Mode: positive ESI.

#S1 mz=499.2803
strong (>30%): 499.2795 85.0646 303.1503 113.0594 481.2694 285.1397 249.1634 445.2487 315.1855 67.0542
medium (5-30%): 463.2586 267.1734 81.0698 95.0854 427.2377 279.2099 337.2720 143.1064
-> Precursor loses H2O to 481.2694, 2 H2O to 463.2586, 3 H2O to 445.2487. Fragments with one fitting formula: 143.1064 C8H15O2+, 113.0594 C6H9O2+, 95.0854 C7H11+, 85.0646 C5H9O+, 81.0698 C6H9+, 67.0542 C5H7+. RT = 6.2 min

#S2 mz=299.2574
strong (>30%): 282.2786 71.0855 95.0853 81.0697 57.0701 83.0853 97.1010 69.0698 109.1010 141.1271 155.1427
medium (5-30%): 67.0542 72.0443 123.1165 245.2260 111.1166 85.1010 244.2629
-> Likely formula C18H34O3 ([M+H]+, ion C18H35O3+). Class: Fatty Acyls. (p = 0.82). RT = 6.2 min.
Annotated peaks: 245.2260 C18H29+ (3 H2O lost) | 155.1427 C10H19O+ (C8H16O2 lost) | 141.1271 C9H17O+ (C9H18O2 lost) | 123.1165 C9H15+ (C9H20O3 lost) | 111.1166 C8H15+ (C10H20O3 lost) | 109.1010 C8H13+ (C10H22O3 lost) | 97.1010 C7H13+ | 95.0853 C7H11+ | 85.1010 C6H13+ | 83.0853 C6H11+ | 81.0697 C6H9+ | 71.0855 C5H11+ | 69.0698 C5H9+ | 67.0542 C5H7+ | 57.0701 C4H9+
Structure candidates for C18H34O3 [M+H]+, most likely first: 9-Oxooctadecanoic acid, CCCCCCCCCC(=O)CCCCCCCC(=O)O (0.46) | 10-Oxooctadecanoic acid, CCCCCCCCC(=O)CCCCCCCCC(=O)O (0.05) | FA 18:1+1O, CCCCCCCCC1OC1CCCCCCCC(=O)O (0.04) | not listed (0.45)

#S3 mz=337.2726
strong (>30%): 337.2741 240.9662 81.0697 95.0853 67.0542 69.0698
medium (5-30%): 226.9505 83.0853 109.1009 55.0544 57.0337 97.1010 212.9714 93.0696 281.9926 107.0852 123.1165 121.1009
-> Composition C21H37O3+; not identified further. (p = 1.00). RT = 6.2 min.
Annotated peaks: 337.2741 C21H37O3+ (precursor) | 123.1165 C9H15+ | 121.1009 C9H13+ | 109.1009 C8H13+ | 107.0852 C8H11+ | 97.1010 C7H13+ | 95.0853 C7H11+ | 93.0696 C7H9+ | 83.0853 C6H11+ | 81.0697 C6H9+ | 69.0698 C5H9+ | 67.0542 C5H7+ | 57.0337 C3H5O+ | 55.0544 C4H7+

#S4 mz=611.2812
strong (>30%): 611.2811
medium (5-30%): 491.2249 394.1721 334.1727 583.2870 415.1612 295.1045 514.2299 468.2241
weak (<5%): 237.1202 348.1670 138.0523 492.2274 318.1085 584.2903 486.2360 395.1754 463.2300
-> Ion formula probably C33H40N4NaO6+. (p = 0.58). RT = 6.2 min.
Annotated peaks: 611.2811 C33H40N4NaO6+ (precursor) | 583.2870 C32H40N4NaO5+ (CO lost) | 514.2299 C28H33N3NaO5+ (C5H7NO lost) | 491.2249 C25H32N4NaO5+ (C8H8O lost) | 468.2241 C27H31N3NaO3+ (C6H9NO3 lost) | 463.2300 C24H32N4NaO4+ (C9H8O2 lost) | 394.1721 C20H25N3NaO4+ | 348.1670 C19H23N3NaO2+ | 334.1727 C15H25N3NaO4+ | 295.1045 C15H16N2NaO3+ | 237.1202 C10H18N2NaO3+ | 138.0523 C5H9NNaO2+
Structure candidates for C33H40N4O6 [M+Na]+, most likely first: CC(C)C1NC(=O)C2CCCN2C(=O)C(Cc2ccccc2)NC(=O)C(Cc2ccccc2)OC(=O)C2CCCN2C1=O (in silico) (0.13) | not listed (0.87)

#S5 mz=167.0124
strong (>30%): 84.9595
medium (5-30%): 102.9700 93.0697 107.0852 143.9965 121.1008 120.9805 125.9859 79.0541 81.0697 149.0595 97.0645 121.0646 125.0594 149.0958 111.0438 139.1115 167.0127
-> Reads as calcium adduct ion (CaC5H7N2O2+). (p = 0.54). RT = 6.2 min

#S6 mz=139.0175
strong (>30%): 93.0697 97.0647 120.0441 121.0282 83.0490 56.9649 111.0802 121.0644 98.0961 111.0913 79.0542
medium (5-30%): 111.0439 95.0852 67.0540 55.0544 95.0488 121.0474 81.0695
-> Reads as calcium adduct ion (CaC4H7N2O+). A better scan would help confirm this. (p = 0.77). RT = 6.2 min

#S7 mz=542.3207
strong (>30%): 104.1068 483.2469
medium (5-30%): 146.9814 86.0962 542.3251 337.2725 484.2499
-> Likely formula C26H50NO7P ([M+Na]+, ion C26H50NNaO7P+). Class: Glycerophospholipids. (p = 0.95). RT = 6.3 min.
Annotated peaks: 542.3251 C26H50NNaO7P+ (precursor) | 483.2469 C23H41NaO7P+ (C3H9N lost) | 337.2725 C21H37O3+ | 146.9814 C2H5NaO4P+ | 104.1068 C5H14NO+ | 86.0962 C5H12N+

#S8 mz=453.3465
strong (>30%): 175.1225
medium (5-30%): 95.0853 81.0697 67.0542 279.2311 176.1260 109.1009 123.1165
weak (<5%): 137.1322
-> Ion formula probably C29H45N2O2+. (p = 0.82). RT = 6.3 min.
Annotated peaks: 279.2311 C18H31O2+ (C11H14N2 lost) | 175.1225 C11H15N2+ | 137.1322 C10H17+ | 123.1165 C9H15+ | 109.1009 C8H13+ | 95.0853 C7H11+ | 81.0697 C6H9+ | 67.0542 C5H7+

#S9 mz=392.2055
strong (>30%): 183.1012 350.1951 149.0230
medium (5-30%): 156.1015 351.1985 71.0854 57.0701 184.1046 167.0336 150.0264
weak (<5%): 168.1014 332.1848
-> Likely formula C21H29NO6 ([M+H]+, ion C21H30NO6+). (p = 0.74). RT = 6.3 min.
Annotated peaks: 350.1951 C19H28NO5+ (C2H2O lost) | 332.1848 C19H26NO4+ (C2H4O2 lost) | 183.1012 C10H15O3+ | 168.1014 C9H14NO2+ | 167.0336 C8H7O4+ | 156.1015 C8H14NO2+ | 149.0230 C8H5O3+ | 71.0854 C5H11+ | 57.0701 C4H9+

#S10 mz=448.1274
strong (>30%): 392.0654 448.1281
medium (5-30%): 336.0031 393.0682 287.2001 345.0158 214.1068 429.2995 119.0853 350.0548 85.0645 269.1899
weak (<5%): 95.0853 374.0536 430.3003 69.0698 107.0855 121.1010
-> Likely metal adduct ion. (p = 0.50). RT = 6.3 min

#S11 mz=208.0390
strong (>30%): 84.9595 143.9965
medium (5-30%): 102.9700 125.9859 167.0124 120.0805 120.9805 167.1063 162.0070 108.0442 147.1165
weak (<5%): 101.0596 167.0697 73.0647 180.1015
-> Reads as calcium adduct ion (CaC7H10N3O2+). (p = 0.63). RT = 6.3 min

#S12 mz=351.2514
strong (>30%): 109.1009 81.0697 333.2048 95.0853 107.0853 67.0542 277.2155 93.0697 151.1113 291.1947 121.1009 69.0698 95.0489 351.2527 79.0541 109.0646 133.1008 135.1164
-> Ion formula probably C21H35O4+. (p = 0.74). RT = 6.3 min.
Annotated peaks: 351.2527 C21H35O4+ (precursor) | 291.1947 C18H27O3+ (C3H8O lost) | 277.2155 C18H29O2+ (C3H6O2 lost) | 151.1113 C10H15O+ | 135.1164 C10H15+ | 133.1008 C10H13+ | 121.1009 C9H13+ | 109.1009 C8H13+ | 109.0646 C7H9O+ | 107.0853 C8H11+ | 95.0853 C7H11+ | 95.0489 C6H7O+ | 93.0697 C7H9+ | 81.0697 C6H9+ | 79.0541 C6H7+ | 69.0698 C5H9+ | 67.0542 C5H7+

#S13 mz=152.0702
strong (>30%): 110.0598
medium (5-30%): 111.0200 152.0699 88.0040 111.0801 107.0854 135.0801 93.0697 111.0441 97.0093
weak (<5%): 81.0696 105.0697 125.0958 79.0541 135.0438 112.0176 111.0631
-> Likely formula C8H9NO2 ([M+H]+, ion C8H10NO2+). (p = 0.83). RT = 6.3 min.
Annotated peaks: 152.0699 C8H10NO2+ (precursor) | 135.0438 C8H7O2+ (NH3 lost) | 111.0441 C6H7O2+ (C2H3N lost) | 110.0598 C6H8NO+ (C2H2O lost) | 93.0697 C7H9+ (CHNO2 lost) | 81.0696 C6H9+ (C2HNO2 lost) | 79.0541 C6H7+ (C2H3NO2 lost)
Structure candidates for C8H9NO2 [M+H]+, most likely first: Acetaminophen, CC(=O)Nc1ccc(O)cc1 (0.18) | 3-Acetamidophenol, CC(=O)Nc1cccc(O)c1 (0.08) | not listed (0.74)

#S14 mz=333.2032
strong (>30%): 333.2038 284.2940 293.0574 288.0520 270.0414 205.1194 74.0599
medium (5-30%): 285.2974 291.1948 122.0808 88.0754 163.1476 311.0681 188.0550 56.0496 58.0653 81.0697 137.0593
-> Ion formula probably C18H30NaO4+. A better scan would help confirm this. RT = 6.3 min

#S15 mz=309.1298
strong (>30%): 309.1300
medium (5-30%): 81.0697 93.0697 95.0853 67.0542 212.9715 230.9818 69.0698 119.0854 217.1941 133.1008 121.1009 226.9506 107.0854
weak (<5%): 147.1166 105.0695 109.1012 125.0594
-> Likely formula C14H22O6 ([M+Na]+, ion C14H22NaO6+). (p = 0.78). RT = 6.3 min.
Annotated peaks: 309.1300 C14H22NaO6+ (precursor) | 147.1166 C11H15+ (C3H7NaO6 lost) | 133.1008 C10H13+ (C4H9NaO6 lost) | 125.0594 C7H9O2+ (C7H13NaO4 lost) | 121.1009 C9H13+ (C5H9NaO6 lost) | 119.0854 C9H11+ (C5H11NaO6 lost) | 109.1012 C8H13+ | 107.0854 C8H11+ | 105.0695 C8H9+ | 95.0853 C7H11+ | 93.0697 C7H9+ | 81.0697 C6H9+ | 69.0698 C5H9+ | 67.0542 C5H7+

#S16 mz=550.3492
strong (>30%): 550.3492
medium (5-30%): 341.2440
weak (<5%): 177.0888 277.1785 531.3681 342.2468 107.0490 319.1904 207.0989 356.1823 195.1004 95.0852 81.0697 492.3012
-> Likely formula C32H49NO5 ([M+Na]+, ion C32H49NNaO5+). This ion alone may not settle the call. (p = 0.78). RT = 6.4 min.
Annotated peaks: 550.3492 C32H49NNaO5+ (precursor) | 356.1823 C19H27NNaO4+ (C13H22O lost) | 341.2440 C21H34NaO2+ | 319.1904 C19H27O4+ | 277.1785 C17H25O3+ | 207.0989 C10H16NaO3+ | 195.1004 C11H15O3+ | 177.0888 C9H14NaO2+ | 107.0490 C7H7O+ | 95.0852 C7H11+ | 81.0697 C6H9+

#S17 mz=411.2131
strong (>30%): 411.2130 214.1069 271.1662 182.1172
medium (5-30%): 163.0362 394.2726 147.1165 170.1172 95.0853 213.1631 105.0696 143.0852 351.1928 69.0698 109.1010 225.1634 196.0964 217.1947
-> Likely formula C23H32O5 ([M+Na]+, ion C23H32NaO5+). A better scan would help confirm this. (p = 0.83). RT = 6.4 min.
Annotated peaks: 411.2130 C23H32NaO5+ (precursor) | 351.1928 C21H28NaO3+ (C2H4O2 lost) | 271.1662 C16H24NaO2+ (C7H8O3 lost) | 225.1634 C17H21+ (C6H11NaO5 lost) | 217.1947 C16H25+ (C7H7NaO5 lost) | 213.1631 C16H21+ (C7H11NaO5 lost) | 163.0362 C7H8NaO3+ | 147.1165 C11H15+ | 143.0852 C11H11+ | 109.1010 C8H13+ | 105.0696 C8H9+ | 95.0853 C7H11+ | 69.0698 C5H9+

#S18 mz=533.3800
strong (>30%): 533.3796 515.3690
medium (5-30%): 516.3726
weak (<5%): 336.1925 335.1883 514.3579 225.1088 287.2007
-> Likely formula C30H54O6 ([M+Na]+, ion C30H54NaO6+). (p = 0.70). RT = 6.4 min.
Annotated peaks: 533.3796 C30H54NaO6+ (precursor) | 515.3690 C30H52NaO5+ (H2O lost) | 287.2007 C19H27O2+ | 225.1088 C10H18NaO4+
Structure candidates for C30H54O6 [M+Na]+, most likely first: Concentricol, CC(=CCCC(C)(O)C(O)CCC(C)=CCCC=C(C)CCC(O)C(C)(O)CCC=C(C)CO)CO (0.04) | ekeberin D4, CC(=CCCC=C(C)CCC(O)C1(C)CCC(C(C)(C)O)O1)CCC(O)C1(C)CCC(C(C)(C)O)O1 (0.03) | CC(=CCCC=C(C)CC(O)C(O)C1(C)CCC(C(C)(C)O)O1)CCC=C(C)CCC(O)C(C)(C)O (in silico) (0.03) | not listed (0.90)

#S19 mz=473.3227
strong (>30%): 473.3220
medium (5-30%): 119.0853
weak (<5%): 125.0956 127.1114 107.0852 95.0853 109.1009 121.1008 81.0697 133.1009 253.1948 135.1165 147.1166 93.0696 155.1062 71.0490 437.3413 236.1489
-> Likely formula C27H46O5 ([M+Na]+, ion C27H46NaO5+). (p = 0.78). RT = 6.4 min.
Annotated peaks: 473.3220 C27H46NaO5+ (precursor) | 253.1948 C19H25+ | 155.1062 C9H15O2+ | 147.1166 C11H15+ | 135.1165 C10H15+ | 133.1009 C10H13+ | 127.1114 C8H15O+ | 125.0956 C8H13O+ | 121.1008 C9H13+ | 119.0853 C9H11+ | 109.1009 C8H13+ | 107.0852 C8H11+ | 95.0853 C7H11+ | 93.0696 C7H9+ | 81.0697 C6H9+ | 71.0490 C4H7O+

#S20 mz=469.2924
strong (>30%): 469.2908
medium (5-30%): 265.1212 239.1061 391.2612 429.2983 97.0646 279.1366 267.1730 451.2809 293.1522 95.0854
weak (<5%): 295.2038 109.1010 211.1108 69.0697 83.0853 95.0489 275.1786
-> Precursor loses H2O to 451.2809. Fragments with one fitting formula: 109.1010 C8H13+, 97.0646 C6H9O+, 95.0854 C7H11+, 95.0489 C6H7O+, 83.0853 C6H11+, 69.0697 C5H9+. RT = 6.4 min

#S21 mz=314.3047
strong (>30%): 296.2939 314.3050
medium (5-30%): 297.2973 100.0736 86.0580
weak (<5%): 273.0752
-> Composition C19H40NO2+; not identified further. A better scan would help confirm this. (p = 0.97). RT = 6.4 min.
Annotated peaks: 314.3050 C19H40NO2+ (precursor) | 296.2939 C19H38NO+ (H2O lost)

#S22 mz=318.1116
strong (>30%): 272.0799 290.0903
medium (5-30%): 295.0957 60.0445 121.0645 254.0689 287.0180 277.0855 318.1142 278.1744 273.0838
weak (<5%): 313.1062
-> Fragments with one fitting formula: 121.0645 C8H9O+, 60.0445 C2H6NO+. RT = 6.5 min

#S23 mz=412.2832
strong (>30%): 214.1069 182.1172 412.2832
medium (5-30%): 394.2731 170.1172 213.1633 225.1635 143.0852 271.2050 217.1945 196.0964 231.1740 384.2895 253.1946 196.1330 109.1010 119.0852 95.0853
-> Composition C26H38NO3+; not identified further. Class: Prenol lipids. (p = 0.99). RT = 6.5 min.
Annotated peaks: 412.2832 C26H38NO3+ (precursor) | 394.2731 C26H36NO2+ (H2O lost) | 384.2895 C25H38NO2+ (CO lost) | 271.2050 C19H27O+ (C7H11NO2 lost) | 253.1946 C19H25+ (C7H13NO3 lost) | 231.1740 C16H23O+ (C10H15NO2 lost) | 225.1635 C17H21+ (C9H17NO3 lost) | 217.1945 C16H25+ (C10H13NO3 lost) | 213.1633 C16H21+ (C10H17NO3 lost) | 196.1330 C11H18NO2+ | 196.0964 C10H14NO3+ | 182.1172 C10H16NO2+ | 170.1172 C9H16NO2+ | 143.0852 C11H11+ | 119.0852 C9H11+ | 109.1010 C8H13+ | 95.0853 C7H11+

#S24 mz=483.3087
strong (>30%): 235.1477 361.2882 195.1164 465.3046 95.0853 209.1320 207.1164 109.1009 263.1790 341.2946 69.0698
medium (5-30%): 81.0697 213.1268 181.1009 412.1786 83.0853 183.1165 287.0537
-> Fragments with one fitting formula: 109.1009 C8H13+, 95.0853 C7H11+, 83.0853 C6H11+, 81.0697 C6H9+, 69.0698 C5H9+. Ranked ion formulas (unconfirmed): C30H43O5+ 0.50. RT = 6.5 min

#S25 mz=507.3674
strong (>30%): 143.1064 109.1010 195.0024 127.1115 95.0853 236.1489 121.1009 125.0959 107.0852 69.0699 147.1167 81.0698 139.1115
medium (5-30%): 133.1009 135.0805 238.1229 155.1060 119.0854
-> Likely formula C30H50O6 ([M+H]+, ion C30H51O6+). (p = 0.72). RT = 6.5 min.
Annotated peaks: 155.1060 C9H15O2+ | 147.1167 C11H15+ | 143.1064 C8H15O2+ | 139.1115 C9H15O+ | 135.0805 C9H11O+ | 133.1009 C10H13+ | 127.1115 C8H15O+ | 125.0959 C8H13O+ | 121.1009 C9H13+ | 119.0854 C9H11+ | 109.1010 C8H13+ | 107.0852 C8H11+ | 95.0853 C7H11+ | 81.0698 C6H9+ | 69.0699 C5H9+

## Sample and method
Sample origin: Alternaria
Mass spectrometer: Q Exactive
Sample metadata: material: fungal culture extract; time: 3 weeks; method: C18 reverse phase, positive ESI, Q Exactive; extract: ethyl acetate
Dataset: Chemical and Genetic Fungal Diversity
